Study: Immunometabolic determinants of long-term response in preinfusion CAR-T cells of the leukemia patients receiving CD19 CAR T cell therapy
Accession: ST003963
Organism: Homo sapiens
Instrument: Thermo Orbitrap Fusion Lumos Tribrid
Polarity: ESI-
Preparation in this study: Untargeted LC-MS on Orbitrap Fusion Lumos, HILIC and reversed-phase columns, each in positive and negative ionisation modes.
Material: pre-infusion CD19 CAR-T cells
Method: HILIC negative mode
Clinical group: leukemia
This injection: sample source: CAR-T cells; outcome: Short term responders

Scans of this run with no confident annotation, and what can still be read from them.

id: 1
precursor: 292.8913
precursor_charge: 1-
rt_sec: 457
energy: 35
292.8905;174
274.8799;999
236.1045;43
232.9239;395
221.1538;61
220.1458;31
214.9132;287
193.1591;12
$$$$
Likely inorganic or metal-containing ion.

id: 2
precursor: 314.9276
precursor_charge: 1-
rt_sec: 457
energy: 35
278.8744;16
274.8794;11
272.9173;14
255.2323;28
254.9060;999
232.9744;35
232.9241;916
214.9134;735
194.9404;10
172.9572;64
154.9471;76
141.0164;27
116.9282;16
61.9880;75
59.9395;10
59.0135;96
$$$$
Likely inorganic or metal-containing ion.

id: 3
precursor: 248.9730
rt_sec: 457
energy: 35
248.9728;999 (C9H7Cl2O4- (precursor))
167.0321;17
145.1703;19
139.0004;16
101.9912;18
81.0474;20
75.0084;106 (C2H3O3-)
59.0136;17 (C2H3O2-)
$$$$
Ion C9H7Cl2O4-, likely [M-H]- of C9H8Cl2O4; structure open.
Possible structures for C9H8Cl2O4 [M-H]- (probability): O=C(O)COCc1c(Cl)ccc(O)c1Cl (in silico): 0.14; 3-(2,6-dichlorophenyl)-2,3-dihydroxypropanoic acid, O=C(O)C(O)C(O)c1c(Cl)cccc1Cl: 0.03; not listed: 0.83

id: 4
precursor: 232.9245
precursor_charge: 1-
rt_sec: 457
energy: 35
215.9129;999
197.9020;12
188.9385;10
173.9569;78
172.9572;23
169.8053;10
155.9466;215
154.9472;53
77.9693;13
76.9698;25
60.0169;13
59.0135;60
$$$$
Likely inorganic or metal-containing ion.

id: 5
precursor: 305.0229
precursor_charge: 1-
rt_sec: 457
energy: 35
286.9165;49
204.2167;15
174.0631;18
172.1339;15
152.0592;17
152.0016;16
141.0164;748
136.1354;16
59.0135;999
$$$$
Probably not a sample metabolite as such: salt cluster ion, C8H12O8Na3-.

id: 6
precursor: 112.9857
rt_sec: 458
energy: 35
112.9851;36 (C2F3O2- (precursor))
68.9954;999 (CF3- loss of CO2)
$$$$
[M-H]- of C2HF3O2, probably Trifluoroacetic acid, O=C(O)C(F)(F)F. Class: Carboxylic acids and derivatives. This scan alone may not settle the call.
Possible structures for C2HF3O2 [M-H]- (probability): Trifluoroacetic acid, O=C(O)C(F)(F)F: 0.77; not listed: 0.23

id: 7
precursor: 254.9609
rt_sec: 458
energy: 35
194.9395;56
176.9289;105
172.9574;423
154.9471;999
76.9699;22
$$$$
Likely inorganic or metal-containing ion. The spectrum may be mixed.

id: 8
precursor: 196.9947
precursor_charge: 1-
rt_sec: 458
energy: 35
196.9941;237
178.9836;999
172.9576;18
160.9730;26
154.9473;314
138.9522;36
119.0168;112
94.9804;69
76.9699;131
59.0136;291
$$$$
Likely inorganic or metal-containing ion. This scan alone may not settle the call.

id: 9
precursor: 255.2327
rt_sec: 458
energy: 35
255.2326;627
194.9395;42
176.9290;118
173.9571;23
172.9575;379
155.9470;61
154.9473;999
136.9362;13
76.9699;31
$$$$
Ion formula probably C16H31O2-. Some main peaks are unassigned, so the spectrum may be mixed. The spectrum may be mixed.

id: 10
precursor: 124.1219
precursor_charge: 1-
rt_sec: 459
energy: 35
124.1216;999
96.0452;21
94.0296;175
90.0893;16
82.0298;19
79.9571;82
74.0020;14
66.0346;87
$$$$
No confident formula. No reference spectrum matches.

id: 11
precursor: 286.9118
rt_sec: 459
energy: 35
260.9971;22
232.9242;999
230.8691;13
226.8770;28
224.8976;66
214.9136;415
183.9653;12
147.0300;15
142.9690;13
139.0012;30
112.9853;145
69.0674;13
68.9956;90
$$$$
Likely inorganic or metal-containing ion.

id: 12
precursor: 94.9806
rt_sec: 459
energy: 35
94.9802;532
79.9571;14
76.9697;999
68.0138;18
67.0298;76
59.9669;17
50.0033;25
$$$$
Likely inorganic or metal-containing ion. This scan alone may not settle the call.

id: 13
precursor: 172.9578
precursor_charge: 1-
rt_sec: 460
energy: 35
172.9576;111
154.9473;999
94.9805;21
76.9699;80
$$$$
Likely inorganic or metal-containing ion.

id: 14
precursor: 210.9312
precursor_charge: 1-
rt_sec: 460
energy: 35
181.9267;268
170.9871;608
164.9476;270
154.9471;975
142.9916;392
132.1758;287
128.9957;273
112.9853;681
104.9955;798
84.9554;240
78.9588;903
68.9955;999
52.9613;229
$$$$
Likely inorganic or metal-containing ion.

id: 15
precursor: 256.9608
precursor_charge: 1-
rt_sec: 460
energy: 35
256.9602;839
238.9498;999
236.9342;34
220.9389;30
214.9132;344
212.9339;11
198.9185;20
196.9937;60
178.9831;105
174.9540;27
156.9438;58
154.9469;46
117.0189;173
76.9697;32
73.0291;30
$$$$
Likely inorganic or metal-containing ion.

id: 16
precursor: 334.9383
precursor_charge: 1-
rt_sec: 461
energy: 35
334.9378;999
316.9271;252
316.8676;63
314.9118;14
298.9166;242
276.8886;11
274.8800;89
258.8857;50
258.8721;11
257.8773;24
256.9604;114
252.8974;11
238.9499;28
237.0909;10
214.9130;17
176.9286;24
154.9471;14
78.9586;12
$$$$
Likely inorganic or metal-containing ion.

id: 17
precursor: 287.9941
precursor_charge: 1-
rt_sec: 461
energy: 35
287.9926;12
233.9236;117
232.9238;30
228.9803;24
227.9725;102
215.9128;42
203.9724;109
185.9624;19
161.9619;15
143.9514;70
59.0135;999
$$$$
Losses from the precursor: C2H4O2 to 227.9725. Low-mass fragments fit 59.0135 C2H3O2-. Tentative formulas, best first: C8H8N3O5P2- (score 0.14, explains 76%). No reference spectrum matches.

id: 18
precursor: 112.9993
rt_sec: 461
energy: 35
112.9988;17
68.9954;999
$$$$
Ion formula probably C3HN2O3-. This scan alone may not settle the call. Some main peaks are unassigned, so the spectrum may be mixed. The spectrum may be mixed.

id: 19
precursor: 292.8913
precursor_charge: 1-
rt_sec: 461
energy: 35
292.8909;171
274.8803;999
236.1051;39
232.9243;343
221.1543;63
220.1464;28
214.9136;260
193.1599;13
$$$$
Likely inorganic or metal-containing ion.

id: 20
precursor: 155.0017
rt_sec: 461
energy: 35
94.9804;15
76.9698;21
59.0136;999 (C2H3O2- loss of CH4O3S)
$$$$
Ion formula probably C3H7O5S-. This spectrum alone may not be enough to confirm it.
Possible structures for C3H8O5S [M-H]- (probability): LLQ, O=S(=O)(O)CC(O)CO: 0.45; 2,2-dihydroxypropane-1-sulfonic acid, CC(O)(O)CS(=O)(=O)O: 0.03; not listed: 0.52

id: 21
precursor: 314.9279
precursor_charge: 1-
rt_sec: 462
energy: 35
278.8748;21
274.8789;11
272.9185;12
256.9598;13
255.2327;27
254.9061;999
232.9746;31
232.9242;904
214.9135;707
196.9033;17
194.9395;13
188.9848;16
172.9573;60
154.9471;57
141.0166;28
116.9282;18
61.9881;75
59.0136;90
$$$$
Likely inorganic or metal-containing ion.

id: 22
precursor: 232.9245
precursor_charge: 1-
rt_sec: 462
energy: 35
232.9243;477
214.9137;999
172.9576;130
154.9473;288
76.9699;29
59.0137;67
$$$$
Likely inorganic or metal-containing ion.

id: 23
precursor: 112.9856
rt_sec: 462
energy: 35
112.9853;33 (C2F3O2- (precursor))
68.9955;999 (CF3- loss of CO2)
$$$$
[M-H]- of C2HF3O2, probably Trifluoroacetic acid, O=C(O)C(F)(F)F. Class: Carboxylic acids and derivatives. This scan alone may not settle the call.
Possible structures for C2HF3O2 [M-H]- (probability): Trifluoroacetic acid, O=C(O)C(F)(F)F: 0.77; not listed: 0.23

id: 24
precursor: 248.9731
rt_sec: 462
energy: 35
248.9727;999 (C9H7Cl2O4- (precursor))
199.2167;21
134.9750;26
96.1253;17
82.9257;18
75.0084;125 (C2H3O3-)
72.9928;22 (C2HO3-)
$$$$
Ion formula probably C9H7Cl2O4-. This scan alone may not settle the call.

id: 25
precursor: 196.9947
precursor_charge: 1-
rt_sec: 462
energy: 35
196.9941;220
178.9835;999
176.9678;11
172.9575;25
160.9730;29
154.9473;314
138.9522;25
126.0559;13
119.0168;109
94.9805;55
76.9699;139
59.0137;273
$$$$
Likely inorganic or metal-containing ion. This scan alone may not settle the call.
